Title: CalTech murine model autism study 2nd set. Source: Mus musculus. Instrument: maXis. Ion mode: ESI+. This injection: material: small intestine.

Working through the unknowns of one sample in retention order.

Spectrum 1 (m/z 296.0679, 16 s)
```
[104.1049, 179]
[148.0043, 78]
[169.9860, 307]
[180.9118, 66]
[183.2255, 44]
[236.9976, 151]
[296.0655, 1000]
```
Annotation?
Best ion formula, uncertain: C8H20KNO6P+. A better scan would help confirm this.

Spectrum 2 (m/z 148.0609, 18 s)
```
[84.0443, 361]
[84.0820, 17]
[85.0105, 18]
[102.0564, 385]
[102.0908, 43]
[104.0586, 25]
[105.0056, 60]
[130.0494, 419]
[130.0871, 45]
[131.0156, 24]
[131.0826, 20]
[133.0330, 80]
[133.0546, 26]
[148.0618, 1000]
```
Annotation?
[M+H]+ of C5H9NO4; best candidate, uncertain: glutamic acid, NC(CCC(=O)O)C(=O)O. A better scan would help confirm this. (p = 0.59).
Peak assignments: m/z 148.0618 C5H10NO4+ (precursor); m/z 130.0494 C5H8NO3+ (loss of H2O); m/z 84.0443 C4H6NO+ (loss of CH2O2 + H2O)
Possible structures for C5H9NO4 [M+H]+ (probability): glutamic acid, NC(CCC(=O)O)C(=O)O 59%; none of these 41%

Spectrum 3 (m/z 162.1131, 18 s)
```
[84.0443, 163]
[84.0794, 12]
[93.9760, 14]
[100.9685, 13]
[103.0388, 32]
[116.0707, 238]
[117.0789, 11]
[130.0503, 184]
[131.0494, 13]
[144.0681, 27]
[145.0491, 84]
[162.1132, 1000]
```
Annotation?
Neutral losses: C2H6O to 116.0707, C3H9N to 103.0388. No confident formula. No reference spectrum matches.

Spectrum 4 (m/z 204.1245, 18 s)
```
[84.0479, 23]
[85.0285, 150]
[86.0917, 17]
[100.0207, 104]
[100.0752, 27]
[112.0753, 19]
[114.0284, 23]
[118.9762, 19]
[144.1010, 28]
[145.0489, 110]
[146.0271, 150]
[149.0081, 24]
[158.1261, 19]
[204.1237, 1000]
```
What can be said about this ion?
The ion is C9H18NO4+.

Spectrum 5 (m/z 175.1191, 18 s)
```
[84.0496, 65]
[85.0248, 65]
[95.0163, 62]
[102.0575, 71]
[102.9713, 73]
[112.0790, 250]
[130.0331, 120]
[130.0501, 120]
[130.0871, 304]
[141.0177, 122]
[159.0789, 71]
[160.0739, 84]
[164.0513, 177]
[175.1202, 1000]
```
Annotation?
Best ion formula, uncertain: C6H15N4O2+. A better scan would help confirm this.

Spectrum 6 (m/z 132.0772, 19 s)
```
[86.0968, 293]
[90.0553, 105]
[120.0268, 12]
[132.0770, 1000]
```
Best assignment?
The ion is C4H10N3O2+.

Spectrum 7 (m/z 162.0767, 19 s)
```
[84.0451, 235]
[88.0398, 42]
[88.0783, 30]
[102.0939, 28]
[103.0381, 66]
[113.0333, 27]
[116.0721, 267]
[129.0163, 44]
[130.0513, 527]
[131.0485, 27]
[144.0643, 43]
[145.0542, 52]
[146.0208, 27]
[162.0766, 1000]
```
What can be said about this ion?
Likely formula C6H11NO4 ([M+H]+, ion C6H12NO4+). A better scan would help confirm this. (p = 0.90).
Peak assignments: m/z 162.0766 C6H12NO4+ (precursor); m/z 130.0513 C5H8NO3+ (loss of CH4O); m/z 116.0721 C5H10NO2+ (loss of CH2O2); m/z 103.0381 C4H7O3+ (loss of C2H5NO); m/z 88.0398 C3H6NO2+ (loss of C3H6O2); m/z 84.0451 C4H6NO+ (loss of C2H6O3)
Possible structures for C6H11NO4 [M+H]+ (probability): Glutamic acid gamma methyl ester, COC(=O)CCC(N)C(=O)O 28%; none of these 72%

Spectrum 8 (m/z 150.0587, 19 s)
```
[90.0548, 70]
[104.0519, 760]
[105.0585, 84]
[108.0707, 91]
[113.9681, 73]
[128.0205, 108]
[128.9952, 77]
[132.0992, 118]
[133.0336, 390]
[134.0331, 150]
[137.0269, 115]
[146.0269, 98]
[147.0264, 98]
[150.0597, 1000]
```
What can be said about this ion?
The ion is C5H12NO2S+. A better scan would help confirm this.

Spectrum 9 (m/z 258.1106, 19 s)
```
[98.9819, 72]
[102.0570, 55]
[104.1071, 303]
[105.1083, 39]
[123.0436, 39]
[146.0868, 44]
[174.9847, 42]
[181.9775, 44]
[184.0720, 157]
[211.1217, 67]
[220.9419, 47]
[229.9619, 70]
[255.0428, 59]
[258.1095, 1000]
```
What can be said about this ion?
Best ion formula, uncertain: C8H21NO6P+.

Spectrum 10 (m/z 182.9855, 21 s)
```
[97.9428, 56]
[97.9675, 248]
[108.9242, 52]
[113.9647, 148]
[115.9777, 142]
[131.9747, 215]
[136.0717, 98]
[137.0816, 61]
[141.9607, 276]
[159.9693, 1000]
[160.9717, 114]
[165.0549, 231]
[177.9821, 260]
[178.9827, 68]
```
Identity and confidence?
Likely inorganic or metal-containing ion. (p = 0.80)

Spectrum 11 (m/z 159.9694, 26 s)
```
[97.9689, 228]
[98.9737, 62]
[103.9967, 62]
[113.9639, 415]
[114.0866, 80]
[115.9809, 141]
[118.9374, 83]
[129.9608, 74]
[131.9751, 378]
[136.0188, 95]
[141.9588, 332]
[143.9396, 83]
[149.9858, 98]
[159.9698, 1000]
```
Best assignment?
Likely inorganic or metal-containing ion. (p = 0.80)

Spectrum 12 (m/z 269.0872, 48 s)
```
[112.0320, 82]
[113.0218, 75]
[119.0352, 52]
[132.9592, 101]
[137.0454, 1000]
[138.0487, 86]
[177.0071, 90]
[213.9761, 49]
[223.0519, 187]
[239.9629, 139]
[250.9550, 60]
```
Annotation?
Likely formula C10H12N4O5 ([M+H]+, ion C10H13N4O5+). (p = 0.84).
Peak assignments: m/z 137.0454 C5H5N4O+
Possible structures for C10H12N4O5 [M+H]+ (probability): Allopurinol riboside, OCC1OC(n2ncc3c(O)ncnc32)C(O)C1O 30%; none of these 70%

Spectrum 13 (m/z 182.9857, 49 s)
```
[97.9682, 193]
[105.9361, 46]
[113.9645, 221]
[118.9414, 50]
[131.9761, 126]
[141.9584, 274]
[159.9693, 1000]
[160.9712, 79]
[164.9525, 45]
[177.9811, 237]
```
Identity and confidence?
Likely inorganic or metal-containing ion. (p = 0.80)

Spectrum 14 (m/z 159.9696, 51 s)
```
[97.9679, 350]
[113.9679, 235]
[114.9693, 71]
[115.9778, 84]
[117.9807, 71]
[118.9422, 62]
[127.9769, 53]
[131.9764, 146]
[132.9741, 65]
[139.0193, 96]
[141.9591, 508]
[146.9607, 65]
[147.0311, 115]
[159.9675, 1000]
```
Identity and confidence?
Likely inorganic or metal-containing ion. (p = 0.80)

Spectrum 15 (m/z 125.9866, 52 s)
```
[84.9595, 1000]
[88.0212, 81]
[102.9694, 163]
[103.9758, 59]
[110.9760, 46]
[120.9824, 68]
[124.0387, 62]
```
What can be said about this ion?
Reads as calcium adduct ion (CaC3H4NO2+). (p = 0.65)

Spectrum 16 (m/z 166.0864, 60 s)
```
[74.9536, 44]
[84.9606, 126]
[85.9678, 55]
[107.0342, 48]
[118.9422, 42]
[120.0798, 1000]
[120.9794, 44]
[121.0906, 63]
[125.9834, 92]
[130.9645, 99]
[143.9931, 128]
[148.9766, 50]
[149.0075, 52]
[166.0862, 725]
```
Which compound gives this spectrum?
Phenylalanine, NC(Cc1ccccc1)C(=O)O; C9H11NO2, [M+H]+. No standard was run. A better scan would help confirm this. (p = 0.90).
Peak assignments: m/z 166.0862 C9H12NO2+ (precursor); m/z 120.0798 C8H10N+ phenylalanine immonium
Possible structures for C9H11NO2 [M+H]+ (probability): Phenylalanine, NC(Cc1ccccc1)C(=O)O 90%; none of these 10%

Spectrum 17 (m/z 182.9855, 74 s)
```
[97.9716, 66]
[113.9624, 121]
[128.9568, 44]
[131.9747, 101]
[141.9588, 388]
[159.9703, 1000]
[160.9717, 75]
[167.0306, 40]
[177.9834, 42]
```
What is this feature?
Likely inorganic or metal-containing ion. (p = 0.80)

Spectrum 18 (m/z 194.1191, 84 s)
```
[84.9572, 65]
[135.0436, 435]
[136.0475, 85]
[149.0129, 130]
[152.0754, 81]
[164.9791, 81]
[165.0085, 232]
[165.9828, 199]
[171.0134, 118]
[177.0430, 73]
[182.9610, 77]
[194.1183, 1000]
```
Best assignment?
Best ion formula, uncertain: C11H16NO2+. A better scan would help confirm this.

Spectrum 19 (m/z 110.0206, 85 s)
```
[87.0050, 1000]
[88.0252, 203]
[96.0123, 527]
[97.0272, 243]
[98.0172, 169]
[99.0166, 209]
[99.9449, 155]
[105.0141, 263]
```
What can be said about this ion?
Reads as magnesium adduct ion (MgC2H4N3O+). A better scan would help confirm this. (p = 0.90)

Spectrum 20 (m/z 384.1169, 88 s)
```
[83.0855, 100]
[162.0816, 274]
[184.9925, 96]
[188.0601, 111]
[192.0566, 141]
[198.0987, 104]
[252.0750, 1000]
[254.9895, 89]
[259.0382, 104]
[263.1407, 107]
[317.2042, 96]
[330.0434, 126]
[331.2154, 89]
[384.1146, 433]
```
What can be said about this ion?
[M+H]+ of C14H17N5O8; best candidate, uncertain: S-N6-succinyladenosine, O=C(O)CC(Nc1ncnc2c1ncn2C1OC(CO)C(O)C1O)C(=O)O. (p = 0.56).
Peak assignments: m/z 384.1146 C14H18N5O8+ (precursor); m/z 83.0855 C6H11+
Possible structures for C14H17N5O8 [M+H]+ (probability): S-N6-succinyladenosine, O=C(O)CC(Nc1ncnc2c1ncn2C1OC(CO)C(O)C1O)C(=O)O 56%; none of these 44%

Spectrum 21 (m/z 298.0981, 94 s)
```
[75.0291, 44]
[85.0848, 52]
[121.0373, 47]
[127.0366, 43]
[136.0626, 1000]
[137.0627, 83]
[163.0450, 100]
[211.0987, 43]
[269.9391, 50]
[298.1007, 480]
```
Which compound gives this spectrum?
Tentatively 5'-methylthioadenosine, CSCC1OC(n2cnc3c(N)ncnc32)C(O)C1O or a related isomer (C11H15N5O3S, [M+H]+). (p = 0.61).
Peak assignments: m/z 298.1007 C11H16N5O3S+ (precursor); m/z 163.0450 C9H9NS+•; m/z 137.0627 C5H13O2S+; m/z 136.0626 C5H6N5+
Possible structures for C11H15N5O3S [M+H]+ (probability): 5'-methylthioadenosine, CSCC1OC(n2cnc3c(N)ncnc32)C(O)C1O 37%; none of these 63%

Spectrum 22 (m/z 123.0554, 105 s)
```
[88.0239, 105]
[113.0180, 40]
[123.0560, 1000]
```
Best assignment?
Best ion formula, uncertain: C6H7N2O+. A better scan would help confirm this.

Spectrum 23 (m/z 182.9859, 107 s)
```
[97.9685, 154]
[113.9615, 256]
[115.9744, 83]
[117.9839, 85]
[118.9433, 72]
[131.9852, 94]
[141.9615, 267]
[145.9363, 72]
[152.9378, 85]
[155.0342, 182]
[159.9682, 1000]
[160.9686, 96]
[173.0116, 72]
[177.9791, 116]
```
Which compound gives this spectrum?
Likely inorganic or metal-containing ion. (p = 0.80)

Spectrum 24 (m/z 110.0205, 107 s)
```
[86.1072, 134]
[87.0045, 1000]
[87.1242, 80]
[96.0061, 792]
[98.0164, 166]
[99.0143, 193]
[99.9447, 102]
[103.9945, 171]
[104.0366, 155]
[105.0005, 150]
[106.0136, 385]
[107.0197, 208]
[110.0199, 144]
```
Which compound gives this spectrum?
Reads as magnesium adduct ion (MgC2H4N3O+). A better scan would help confirm this. (p = 0.88)

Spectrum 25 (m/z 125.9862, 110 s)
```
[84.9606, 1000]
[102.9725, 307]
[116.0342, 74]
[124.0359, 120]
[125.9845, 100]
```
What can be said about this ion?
Reads as calcium adduct ion (CaC3H4NO2+). A better scan would help confirm this. (p = 0.75)

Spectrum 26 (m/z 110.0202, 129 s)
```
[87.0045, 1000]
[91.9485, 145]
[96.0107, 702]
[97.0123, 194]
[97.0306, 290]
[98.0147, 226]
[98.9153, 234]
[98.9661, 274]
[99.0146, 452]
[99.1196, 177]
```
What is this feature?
Reads as magnesium adduct ion (MgC2H7O2Na+). A better scan would help confirm this. (p = 0.76)

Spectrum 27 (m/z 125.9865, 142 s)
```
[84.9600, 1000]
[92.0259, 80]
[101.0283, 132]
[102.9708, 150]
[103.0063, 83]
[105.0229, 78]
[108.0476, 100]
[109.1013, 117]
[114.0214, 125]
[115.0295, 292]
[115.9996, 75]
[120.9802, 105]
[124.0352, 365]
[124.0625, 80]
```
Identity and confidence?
Reads as calcium adduct ion (CaC3H4NO2+). A better scan would help confirm this. (p = 0.87)

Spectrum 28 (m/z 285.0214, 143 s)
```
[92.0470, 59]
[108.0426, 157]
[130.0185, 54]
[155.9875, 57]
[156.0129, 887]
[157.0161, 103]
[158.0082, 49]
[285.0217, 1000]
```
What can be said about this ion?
[M+H]+ of C10H9ClN4O2S; best candidate, uncertain: Sulfachloropyridazine, Nc1ccc(S(=O)(=O)Nc2ccc(Cl)nn2)cc1. (p = 0.62).
Peak assignments: m/z 285.0217 C10H10ClN4O2S+ (precursor); m/z 156.0129 C6H6NO2S+; m/z 108.0426 C4H4N4+•
Possible structures for C10H9ClN4O2S [M+H]+ (probability): Sulfachloropyridazine, Nc1ccc(S(=O)(=O)Nc2ccc(Cl)nn2)cc1 62%; none of these 38%

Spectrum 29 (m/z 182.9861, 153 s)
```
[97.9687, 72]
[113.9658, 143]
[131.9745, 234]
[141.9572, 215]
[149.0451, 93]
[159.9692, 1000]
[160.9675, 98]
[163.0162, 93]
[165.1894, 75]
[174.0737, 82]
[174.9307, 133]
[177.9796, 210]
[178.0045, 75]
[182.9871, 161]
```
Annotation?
Likely inorganic or metal-containing ion. (p = 0.80)
